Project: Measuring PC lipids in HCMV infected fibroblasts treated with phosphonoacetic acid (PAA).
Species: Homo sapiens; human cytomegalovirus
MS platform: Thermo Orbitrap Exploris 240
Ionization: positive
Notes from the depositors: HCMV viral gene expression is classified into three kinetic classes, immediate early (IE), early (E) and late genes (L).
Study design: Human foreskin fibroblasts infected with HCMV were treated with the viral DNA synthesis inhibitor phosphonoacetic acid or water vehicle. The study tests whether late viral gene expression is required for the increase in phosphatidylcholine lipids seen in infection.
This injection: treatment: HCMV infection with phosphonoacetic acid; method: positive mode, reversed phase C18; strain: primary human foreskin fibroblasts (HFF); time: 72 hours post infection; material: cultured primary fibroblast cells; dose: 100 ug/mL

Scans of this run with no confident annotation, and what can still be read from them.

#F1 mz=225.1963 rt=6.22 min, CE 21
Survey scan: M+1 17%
51.928 / 1
52.043 / 1
66.918 / 1
100.112 / 6 C6H14N+
102.127 / 3 C6H16N+
133.129 / 1
140.096 / 1
145.056 / 1
149.880 / 1
165.927 / 1
225.196 / 100 precursor
Result: Tentatively Dicyclohexylurea, O=C(NC1CCCCC1)NC1CCCCC1 (C13H24N2O, [M+H]+).
Structure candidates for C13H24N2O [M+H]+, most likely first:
  Dicyclohexylurea, O=C(NC1CCCCC1)NC1CCCCC1: 0.53
  something else: 0.47

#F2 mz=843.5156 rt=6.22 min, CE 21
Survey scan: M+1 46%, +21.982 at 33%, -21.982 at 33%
120.966 / 8
184.074 / 2
339.289 / 14 C21H39O3+
361.271 / 2 C21H38NaO3+
385.274 / 8 C25H37O3+
407.255 / 17
408.258 / 1
459.248 / 26 C21H41NaO7P+
459.289 / 1
487.215 / 2
505.232 / 43 C25H39NaO7P+
506.236 / 2
507.247 / 1
843.514 / 100 precursor
Result: Tentative composition C46H77NaO10P+.

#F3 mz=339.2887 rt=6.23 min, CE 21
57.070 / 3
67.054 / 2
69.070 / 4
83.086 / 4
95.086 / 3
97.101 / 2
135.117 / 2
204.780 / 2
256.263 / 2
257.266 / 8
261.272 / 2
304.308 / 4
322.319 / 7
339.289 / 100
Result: Tentative composition C21H39O3+. A better scan would help confirm this. The spectrum may be mixed.

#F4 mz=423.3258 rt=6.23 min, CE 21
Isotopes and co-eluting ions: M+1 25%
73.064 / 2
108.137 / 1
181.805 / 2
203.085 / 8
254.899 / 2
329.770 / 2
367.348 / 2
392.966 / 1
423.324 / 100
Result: Candidate ion formulas, none certain: C29H43O2+, score 0.67. If C29H43O2+: fragments: 203.085 C16H11+, 73.064 C4H9O+.

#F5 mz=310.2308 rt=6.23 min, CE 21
125.107 / 22 C7H13N2+
140.083 / 2
166.148 / 2
186.852 / 3
207.185 / 45 C13H23N2+
237.111 / 2
310.231 / 100 precursor
Result: Tentatively N,N'-dicyclohexylthiomorpholine-4-carboximidamide, C1CCC(N=C(NC2CCCCC2)N2CCSCC2)CC1 (C17H31N3S, [M+H]+). A better scan would help confirm this.
Structure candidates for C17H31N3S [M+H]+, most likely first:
  N,N'-dicyclohexylthiomorpholine-4-carboximidamide, C1CCC(N=C(NC2CCCCC2)N2CCSCC2)CC1: 0.52
  something else: 0.48

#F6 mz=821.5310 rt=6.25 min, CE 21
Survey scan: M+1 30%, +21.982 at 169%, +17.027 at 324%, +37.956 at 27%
120.966 / 3
121.101 / 3
139.065 / 2
149.132 / 2
203.085 / 12 C16H11+
309.898 / 3
339.289 / 100 C21H39O3+
340.292 / 3
363.290 / 3
385.273 / 46 C25H37O3+
386.280 / 2
459.248 / 22
483.248 / 26
821.529 / 74 precursor
Result: Ion C46H78O10P+, likely [M+H]+ of C46H77O10P; structure open.

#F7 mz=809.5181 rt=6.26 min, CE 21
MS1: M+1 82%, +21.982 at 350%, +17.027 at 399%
102.128 / 6
112.978 / 5
184.074 / 6
380.452 / 6
549.487 / 100 C35H65O4+
Result: Likely the lipid PI 32:1 (C41H77O13P, [M+H]+).

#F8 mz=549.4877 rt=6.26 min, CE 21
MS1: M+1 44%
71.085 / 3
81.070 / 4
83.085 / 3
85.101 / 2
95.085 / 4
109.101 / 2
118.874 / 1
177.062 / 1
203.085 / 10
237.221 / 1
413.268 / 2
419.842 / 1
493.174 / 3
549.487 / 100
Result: Tentative composition C35H65O4+.

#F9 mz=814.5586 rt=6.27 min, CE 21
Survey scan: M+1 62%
114.860 / 19
144.174 / 18
156.934 / 16
184.074 / 100 C5H15NO4P+
334.274 / 22 C21H36NO2+
354.788 / 19
561.631 / 20
701.586 / 22
814.553 / 41 precursor
Result: Tentative composition C44H81NO10P+.

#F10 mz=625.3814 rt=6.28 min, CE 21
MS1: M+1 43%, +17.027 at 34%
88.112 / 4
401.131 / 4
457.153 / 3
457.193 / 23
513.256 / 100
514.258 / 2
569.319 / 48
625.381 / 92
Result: Candidate ion formulas, none certain: C31H53N4O9+, score 0.19. Precursor loses C4H8 to 569.319.

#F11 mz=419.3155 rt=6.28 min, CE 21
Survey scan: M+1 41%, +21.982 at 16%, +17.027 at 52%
57.070 / 42 C4H9+
71.085 / 100 C5H11+
73.104 / 9
85.101 / 68 C6H13+
107.049 / 8 C7H7O+
127.148 / 25 C9H19+
128.870 / 7
149.023 / 57 C8H5O3+
173.852 / 7
260.784 / 9
275.164 / 11 C17H23O3+
371.672 / 8
419.312 / 37 precursor
Result: Ion C26H43O4+, likely [M+H]+ of C26H42O4; structure open.
Structure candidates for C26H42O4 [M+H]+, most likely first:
  Diisononyl phthalate, CC(C)CCCCCCOC(=O)c1ccccc1C(=O)OCCCCCCC(C)C: 0.30
  Bis(3,5,5-trimethylhexyl) phthalate, CC(CCOC(=O)c1ccccc1C(=O)OCCC(C)CC(C)(C)C)CC(C)(C)C: 0.05
  bis(2,4-dimethylheptyl) benzene-1,2-dicarboxylate, CCCC(C)CC(C)COC(=O)c1ccccc1C(=O)OCC(C)CC(C)CCC: 0.03
  something else: 0.62

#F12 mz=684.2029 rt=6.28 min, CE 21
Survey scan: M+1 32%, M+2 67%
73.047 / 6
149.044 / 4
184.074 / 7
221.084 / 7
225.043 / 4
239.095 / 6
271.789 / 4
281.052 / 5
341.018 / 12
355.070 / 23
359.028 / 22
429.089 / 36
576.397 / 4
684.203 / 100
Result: No confident match or formula.

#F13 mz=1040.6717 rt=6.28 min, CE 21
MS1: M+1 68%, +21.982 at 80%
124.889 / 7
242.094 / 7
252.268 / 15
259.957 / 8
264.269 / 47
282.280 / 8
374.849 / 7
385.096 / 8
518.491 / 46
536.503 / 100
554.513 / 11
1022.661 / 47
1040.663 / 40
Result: Ion C52H98NO19+, likely [M+H]+ of C52H97NO19; structure open.

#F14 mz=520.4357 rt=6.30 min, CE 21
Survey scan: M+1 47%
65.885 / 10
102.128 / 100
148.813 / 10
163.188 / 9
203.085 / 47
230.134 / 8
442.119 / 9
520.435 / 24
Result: Candidate ion formulas, none certain: C32H58NO4+, score 0.81.

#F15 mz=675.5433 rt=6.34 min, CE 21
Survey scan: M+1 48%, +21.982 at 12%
184.073 / 100 C5H15NO4P+
675.543 / 60 precursor
Result: Ion C37H76N2O6P+, likely [M+H]+ of C37H75N2O6P; structure open. Class: Sphingolipids.

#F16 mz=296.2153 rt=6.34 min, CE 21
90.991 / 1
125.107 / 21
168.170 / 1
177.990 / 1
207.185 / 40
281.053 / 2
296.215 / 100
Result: Candidate ion formulas, none certain: C16H30N3S+, score 0.71. If C16H30N3S+: fragments: 207.185 C13H23N2+, 125.107 C7H13N2+.

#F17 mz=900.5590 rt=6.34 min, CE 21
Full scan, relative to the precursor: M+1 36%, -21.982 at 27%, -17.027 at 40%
136.023 / 10
623.503 / 100 C41H67O4+
Result: Ion C47H83NO13P+, likely [M+NH4]+ of C47H79O13P; structure open. A better scan would help confirm this.

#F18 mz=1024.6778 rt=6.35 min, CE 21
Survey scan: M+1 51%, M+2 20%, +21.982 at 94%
252.268 / 7 C17H34N+
264.268 / 100 C18H34N+
282.279 / 11 C18H36NO+
490.498 / 5 C33H64NO+
502.498 / 20 C34H64NO+
520.508 / 98
521.512 / 6
538.519 / 22
682.560 / 6 C40H76NO7+
844.613 / 12 C46H86NO12+
862.625 / 12 C46H88NO13+
1006.666 / 60 C52H96NO17+ loss of H2O
1007.669 / 6
1024.678 / 45 precursor
Result: Ion C52H98NO18+, likely [M+H]+ of C52H97NO18; structure open. Class: Sphingolipids.
Structure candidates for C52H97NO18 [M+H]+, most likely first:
  CCCCCCCCCCCCCC=CC(O)C(COC1OC(CO)C(OC2OC(CO)C(OC3OC(CO)C(O)C(O)C3O)C(O)C2O)C(O)C1O)NC(=O)CCCCCCCCCCCCCCC: 0.29
  iGb3Cer d18:1/16:0, CCCCCCCCCCCCCC=CC(O)C(COC1OC(CO)C(OC2OC(CO)C(O)C(OC3OC(CO)C(O)C(O)C3O)C2O)C(O)C1O)NC(=O)CCCCCCCCCCCCCCC: 0.09
  CCCCCCCCCCCCCC=CC(O)C(COC1OC(COC2OC(COC3OC(CO)C(O)C(O)C3O)C(O)C(O)C2O)C(O)C(O)C1O)NC(=O)CCCCCCCCCCCCCCC: 0.05
  something else: 0.57

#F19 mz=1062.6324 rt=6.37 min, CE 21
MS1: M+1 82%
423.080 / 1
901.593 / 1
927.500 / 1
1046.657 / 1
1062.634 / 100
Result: Tentative composition C52H97KNO18+. Another ion of the same compound would help confirm this.

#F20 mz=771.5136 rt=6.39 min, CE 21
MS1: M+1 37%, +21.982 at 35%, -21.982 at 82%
102.128 / 2
120.966 / 12
140.862 / 1
184.073 / 3
195.003 / 1
313.274 / 15 C19H37O3+
335.257 / 2
339.289 / 21 C21H39O3+
361.271 / 2 C21H38NaO3+
431.216 / 1
433.233 / 40 C19H39NaO7P+
459.248 / 38 C21H41NaO7P+
640.886 / 1
771.514 / 100 precursor
Result: Tentative composition C40H77NaO10P+.

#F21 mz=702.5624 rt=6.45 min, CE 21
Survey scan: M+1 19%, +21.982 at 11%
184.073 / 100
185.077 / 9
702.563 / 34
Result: Lipid SM 34:2;O2 (C39H77N2O6P, [M+H]+); chains and positions are not fixed. The selected precursor is its M+1 isotope peak.

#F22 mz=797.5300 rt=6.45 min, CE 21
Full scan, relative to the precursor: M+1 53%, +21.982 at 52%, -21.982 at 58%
120.966 / 13
339.289 / 34 C21H39O3+
361.271 / 6 C21H38NaO3+
459.248 / 79 C21H41NaO7P+
460.252 / 2
797.530 / 100 precursor
Result: Tentative composition C42H79NaO10P+.

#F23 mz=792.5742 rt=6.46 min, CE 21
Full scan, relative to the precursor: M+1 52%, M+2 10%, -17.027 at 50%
121.903 / 3
184.074 / 6 C5H15NO4P+
212.079 / 4
339.289 / 100 C21H39O3+
724.551 / 6
792.569 / 5 precursor
Result: Ion C42H83NO10P+, likely [M+NH4]+ of C42H79O10P; structure open. Class: Glycerophospholipids.

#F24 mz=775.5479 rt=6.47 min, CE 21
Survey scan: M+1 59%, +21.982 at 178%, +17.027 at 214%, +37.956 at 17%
184.073 / 7
339.289 / 100 C21H39O3+
340.293 / 2
603.535 / 3
775.558 / 4
Result: Ion C42H80O10P+, likely [M+H]+ of C42H79O10P; structure open.

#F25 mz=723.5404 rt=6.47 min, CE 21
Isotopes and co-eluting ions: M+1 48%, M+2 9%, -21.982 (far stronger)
86.096 / 6 C5H12N+
146.982 / 4 C2H5NaO4P+
184.073 / 2
540.475 / 43 C34H63NNaO2+
541.477 / 2
664.467 / 46 C36H68NNaO6P+ loss of C3H9N
665.476 / 2
723.540 / 100 precursor
Result: A weak lead: SM 34:2;O2, C39H77N2O6P, [M+Na]+.

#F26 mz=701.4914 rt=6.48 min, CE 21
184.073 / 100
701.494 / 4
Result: Ion formula C36H72NNaO8P+; adduct and structure open. Class: Glycerophospholipids. The selected precursor is its M+1 isotope peak. The spectrum may be mixed.

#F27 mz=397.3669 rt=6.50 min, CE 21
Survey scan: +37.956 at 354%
57.070 / 4 C4H9+
72.981 / 3
85.101 / 5 C6H13+
183.190 / 3
397.368 / 100 precursor
Result: Tentative composition C25H49O3+.

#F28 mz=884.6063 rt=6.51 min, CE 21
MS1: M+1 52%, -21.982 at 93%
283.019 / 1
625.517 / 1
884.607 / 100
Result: Ion formula C46H87NNaO13+; adduct and structure open. Another ion of the same compound would help confirm this.

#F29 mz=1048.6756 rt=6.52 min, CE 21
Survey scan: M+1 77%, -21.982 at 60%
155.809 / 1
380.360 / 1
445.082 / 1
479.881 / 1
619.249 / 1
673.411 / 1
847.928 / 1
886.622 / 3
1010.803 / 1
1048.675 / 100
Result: Ion formula C52H99NNaO18+; adduct and structure open. Another ion of the same compound would help confirm this.
